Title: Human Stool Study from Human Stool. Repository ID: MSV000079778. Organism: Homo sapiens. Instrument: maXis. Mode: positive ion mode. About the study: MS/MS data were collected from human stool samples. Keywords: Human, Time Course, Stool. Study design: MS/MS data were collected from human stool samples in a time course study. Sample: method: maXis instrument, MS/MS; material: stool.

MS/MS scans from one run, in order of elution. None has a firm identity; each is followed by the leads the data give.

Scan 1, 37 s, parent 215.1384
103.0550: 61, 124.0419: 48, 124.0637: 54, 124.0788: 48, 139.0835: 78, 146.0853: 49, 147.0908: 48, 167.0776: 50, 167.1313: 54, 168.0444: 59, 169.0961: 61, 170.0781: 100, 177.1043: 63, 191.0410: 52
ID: Mass differences fit C2H6O to 169.0961. Ion formula probably C10H19N2O3+. The call may need more than this one scan. Much of the strong signal is not assigned to this ion.

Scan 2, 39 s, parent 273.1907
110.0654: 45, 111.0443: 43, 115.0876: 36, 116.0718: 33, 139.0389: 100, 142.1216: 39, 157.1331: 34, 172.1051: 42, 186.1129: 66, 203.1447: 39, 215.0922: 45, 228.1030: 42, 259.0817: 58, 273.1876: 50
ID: Low-mass fragments fit 116.0718 C5H10NO2+, 115.0876 C5H11N2O+. No formula scored well. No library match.

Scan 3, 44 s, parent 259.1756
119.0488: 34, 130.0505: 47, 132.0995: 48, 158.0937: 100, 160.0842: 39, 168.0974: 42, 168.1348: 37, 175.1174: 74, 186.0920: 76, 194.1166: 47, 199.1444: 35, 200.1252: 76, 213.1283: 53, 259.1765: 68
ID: No formula scored well. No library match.

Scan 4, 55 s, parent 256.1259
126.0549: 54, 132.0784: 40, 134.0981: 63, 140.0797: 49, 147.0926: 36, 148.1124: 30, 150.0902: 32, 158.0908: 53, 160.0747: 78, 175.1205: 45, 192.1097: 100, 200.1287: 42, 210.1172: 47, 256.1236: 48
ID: Mass differences fit CH2O2 + H2O to 192.1097. No formula scored well. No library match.

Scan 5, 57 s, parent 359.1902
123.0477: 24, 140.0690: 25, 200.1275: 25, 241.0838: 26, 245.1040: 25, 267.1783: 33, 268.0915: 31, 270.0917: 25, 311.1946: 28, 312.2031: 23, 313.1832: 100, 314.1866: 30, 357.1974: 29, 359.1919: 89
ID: Mass differences fit CH2O2 to 313.1832. No formula scored well. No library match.

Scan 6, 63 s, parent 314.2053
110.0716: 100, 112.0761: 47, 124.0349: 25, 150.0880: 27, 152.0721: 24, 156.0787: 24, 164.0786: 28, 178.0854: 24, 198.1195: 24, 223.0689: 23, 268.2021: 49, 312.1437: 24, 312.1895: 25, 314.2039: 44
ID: Mass differences fit CH2O2 to 268.2021. Candidate ion formulas, none certain: C15H28N3O4+, score 0.13. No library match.

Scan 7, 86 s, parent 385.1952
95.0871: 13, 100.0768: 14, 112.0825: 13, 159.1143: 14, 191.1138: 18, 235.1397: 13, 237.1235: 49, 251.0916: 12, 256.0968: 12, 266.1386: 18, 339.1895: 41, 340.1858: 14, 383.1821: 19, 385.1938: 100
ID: Mass differences fit CH2O2 to 339.1895. Low-mass fragments fit 95.0871 C7H11+. Candidate ion formulas, none certain: C18H29N2O7+, score 0.36. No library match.

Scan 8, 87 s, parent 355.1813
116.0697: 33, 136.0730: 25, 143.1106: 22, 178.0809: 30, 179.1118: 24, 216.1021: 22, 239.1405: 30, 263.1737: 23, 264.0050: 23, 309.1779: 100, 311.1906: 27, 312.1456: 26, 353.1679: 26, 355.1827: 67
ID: Mass differences fit CO2 to 311.1906, CH2O2 to 309.1779. Low-mass fragments fit 116.0697 C5H10NO2+. No formula scored well. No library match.

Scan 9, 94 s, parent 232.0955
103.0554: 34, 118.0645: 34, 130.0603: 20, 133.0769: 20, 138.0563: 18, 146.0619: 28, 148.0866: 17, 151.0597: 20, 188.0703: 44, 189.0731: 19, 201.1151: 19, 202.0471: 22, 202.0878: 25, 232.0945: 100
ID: Ion formula probably C13H14NO3+. This scan alone may not settle the call. Much of the strong signal is not assigned to this ion.

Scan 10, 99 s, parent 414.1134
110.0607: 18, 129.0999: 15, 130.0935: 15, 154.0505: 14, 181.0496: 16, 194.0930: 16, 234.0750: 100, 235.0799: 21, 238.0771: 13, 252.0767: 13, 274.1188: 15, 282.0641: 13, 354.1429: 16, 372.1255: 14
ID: Candidate ion formulas, none certain: C20H20N3O5S+, score 0.11. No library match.

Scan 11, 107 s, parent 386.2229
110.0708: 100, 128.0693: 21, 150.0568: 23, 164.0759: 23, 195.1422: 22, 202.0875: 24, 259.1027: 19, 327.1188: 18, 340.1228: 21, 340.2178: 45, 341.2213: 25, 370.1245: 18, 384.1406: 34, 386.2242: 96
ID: Mass differences fit CH2O2 to 340.2178. No formula scored well. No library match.

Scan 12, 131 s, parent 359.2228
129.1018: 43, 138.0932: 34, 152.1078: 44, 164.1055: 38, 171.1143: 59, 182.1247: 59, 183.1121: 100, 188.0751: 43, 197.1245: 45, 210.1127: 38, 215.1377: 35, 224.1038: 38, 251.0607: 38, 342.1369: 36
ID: Low-mass fragments fit 138.0932 C8H12NO+. No formula scored well. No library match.

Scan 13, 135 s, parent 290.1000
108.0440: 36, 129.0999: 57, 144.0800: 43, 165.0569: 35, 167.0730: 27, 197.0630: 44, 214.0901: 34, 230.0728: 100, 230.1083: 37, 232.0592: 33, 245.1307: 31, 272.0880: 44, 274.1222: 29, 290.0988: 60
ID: Mass differences fit H2O to 272.0880. Ion formula probably C15H16NO5+. This scan alone may not settle the call. Much of the strong signal is not assigned to this ion.

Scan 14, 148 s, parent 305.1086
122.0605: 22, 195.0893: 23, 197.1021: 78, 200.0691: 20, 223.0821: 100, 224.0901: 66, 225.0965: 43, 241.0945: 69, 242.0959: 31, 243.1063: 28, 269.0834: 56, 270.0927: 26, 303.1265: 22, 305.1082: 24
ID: Mass differences fit CH2O2 + H2O to 241.0945. No formula scored well. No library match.

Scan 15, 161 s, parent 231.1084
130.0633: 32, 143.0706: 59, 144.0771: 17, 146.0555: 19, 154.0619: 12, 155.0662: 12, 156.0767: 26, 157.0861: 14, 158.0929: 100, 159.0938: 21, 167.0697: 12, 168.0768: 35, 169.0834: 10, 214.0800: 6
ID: Mass differences fit C2H5NO2 to 156.0767. Candidate ion formulas, none certain: C8H15N4O4+, score 0.88. The first would be C8H14N4O4 as [M+H]+. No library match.

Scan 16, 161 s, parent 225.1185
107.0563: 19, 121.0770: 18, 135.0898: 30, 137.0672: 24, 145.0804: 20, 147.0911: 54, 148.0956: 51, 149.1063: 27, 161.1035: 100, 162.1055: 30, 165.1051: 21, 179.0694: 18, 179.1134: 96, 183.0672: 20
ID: Mass differences fit CH2O2 to 179.1134, CH2O2 + H2O to 161.1035. Low-mass fragments fit 148.0956 C6H14NO3+. No formula scored well. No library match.

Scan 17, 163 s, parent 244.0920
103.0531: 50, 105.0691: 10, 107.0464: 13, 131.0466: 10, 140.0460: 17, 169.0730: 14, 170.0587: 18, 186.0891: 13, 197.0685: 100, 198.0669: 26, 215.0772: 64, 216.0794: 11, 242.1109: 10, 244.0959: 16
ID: Candidate ion formulas, none certain: C9H14N3O5+, score 0.25. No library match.

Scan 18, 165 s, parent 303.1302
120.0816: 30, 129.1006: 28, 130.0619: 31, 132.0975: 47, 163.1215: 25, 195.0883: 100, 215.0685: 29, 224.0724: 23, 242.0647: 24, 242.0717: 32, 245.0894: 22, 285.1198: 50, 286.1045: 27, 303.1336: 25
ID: Mass differences fit NH3 to 286.1045, H2O to 285.1198. No formula scored well. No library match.

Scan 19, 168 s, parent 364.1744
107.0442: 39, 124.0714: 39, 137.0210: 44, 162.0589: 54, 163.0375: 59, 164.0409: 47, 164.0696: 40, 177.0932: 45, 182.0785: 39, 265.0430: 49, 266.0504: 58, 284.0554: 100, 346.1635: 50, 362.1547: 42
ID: Mass differences fit H2O to 346.1635. No formula scored well. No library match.

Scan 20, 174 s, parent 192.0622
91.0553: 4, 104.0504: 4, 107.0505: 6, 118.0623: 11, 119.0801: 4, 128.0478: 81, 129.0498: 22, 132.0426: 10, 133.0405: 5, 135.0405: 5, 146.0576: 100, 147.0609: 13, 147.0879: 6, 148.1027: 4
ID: Mass differences fit CH2O2 to 146.0576, CH2O2 + H2O to 128.0478, C2H2O3 to 118.0623. No formula scored well. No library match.

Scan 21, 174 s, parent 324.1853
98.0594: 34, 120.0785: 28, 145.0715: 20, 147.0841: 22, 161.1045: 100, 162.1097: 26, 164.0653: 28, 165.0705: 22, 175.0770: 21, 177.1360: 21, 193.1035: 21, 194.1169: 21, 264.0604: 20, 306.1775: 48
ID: Mass differences fit H2O to 306.1775. No formula scored well. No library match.

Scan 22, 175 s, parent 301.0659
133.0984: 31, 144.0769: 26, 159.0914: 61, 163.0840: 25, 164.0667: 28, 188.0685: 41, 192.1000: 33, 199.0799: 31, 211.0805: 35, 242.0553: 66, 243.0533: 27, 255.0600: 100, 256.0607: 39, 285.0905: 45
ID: Mass differences fit CH2O2 to 255.0600. Candidate ion formulas, none certain: C12H17N2O3S2+, score 0.26. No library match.

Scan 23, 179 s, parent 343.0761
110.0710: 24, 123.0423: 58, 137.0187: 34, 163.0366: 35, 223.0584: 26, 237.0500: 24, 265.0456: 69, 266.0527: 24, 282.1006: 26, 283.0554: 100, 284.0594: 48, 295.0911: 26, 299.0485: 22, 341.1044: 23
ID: Mass differences fit C2H4O2 to 283.0554. Candidate ion formulas, none certain: C13H15N2O9+, score 0.50. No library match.

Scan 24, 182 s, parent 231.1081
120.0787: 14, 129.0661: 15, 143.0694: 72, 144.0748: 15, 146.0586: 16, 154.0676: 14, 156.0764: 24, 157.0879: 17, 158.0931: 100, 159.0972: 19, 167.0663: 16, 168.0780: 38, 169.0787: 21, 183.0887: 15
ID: Mass differences fit C2H5NO2 to 156.0764. Candidate ion formulas, none certain: C8H15N4O4+, score 0.10. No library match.

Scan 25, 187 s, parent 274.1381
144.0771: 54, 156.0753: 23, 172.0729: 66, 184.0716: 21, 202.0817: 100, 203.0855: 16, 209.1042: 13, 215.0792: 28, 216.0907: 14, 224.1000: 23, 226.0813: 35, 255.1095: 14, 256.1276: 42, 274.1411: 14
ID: Mass differences fit H2O to 256.1276. Candidate ion formulas, none certain: C11H20N3O5+, score 0.30. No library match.

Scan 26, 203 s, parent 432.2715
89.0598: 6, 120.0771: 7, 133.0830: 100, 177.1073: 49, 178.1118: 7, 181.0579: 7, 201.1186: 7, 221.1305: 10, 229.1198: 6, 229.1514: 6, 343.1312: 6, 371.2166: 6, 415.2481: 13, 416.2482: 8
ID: Mass differences fit NH3 to 415.2481. Low-mass fragments fit 89.0598 C4H9O2+. Candidate ion formulas, none certain: C21H42N3O2S2+, score 0.43. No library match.

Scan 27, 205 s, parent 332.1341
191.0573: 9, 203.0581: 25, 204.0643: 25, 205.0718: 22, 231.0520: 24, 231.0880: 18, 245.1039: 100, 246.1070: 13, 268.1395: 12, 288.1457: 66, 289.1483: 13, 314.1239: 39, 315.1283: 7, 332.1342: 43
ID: Mass differences fit H2O to 314.1239, CO2 to 288.1457. Candidate ion formulas, none certain: C14H22NO8+, score 0.87; C15H26NO3S2+, score 0.12. The first would be C14H21NO8 as [M+H]+. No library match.

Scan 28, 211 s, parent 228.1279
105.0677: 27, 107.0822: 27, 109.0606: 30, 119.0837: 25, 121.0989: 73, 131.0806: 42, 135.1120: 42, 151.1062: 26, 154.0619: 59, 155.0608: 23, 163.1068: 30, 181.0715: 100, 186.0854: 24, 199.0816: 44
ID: Low-mass fragments fit 151.1062 C5H15N2O3+. No formula scored well. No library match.

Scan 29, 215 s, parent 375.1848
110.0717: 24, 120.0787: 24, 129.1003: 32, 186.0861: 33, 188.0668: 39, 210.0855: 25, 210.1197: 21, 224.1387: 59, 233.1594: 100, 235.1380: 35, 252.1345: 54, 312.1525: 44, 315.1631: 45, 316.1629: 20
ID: Mass differences fit C2H4O2 to 315.1631. No formula scored well. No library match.
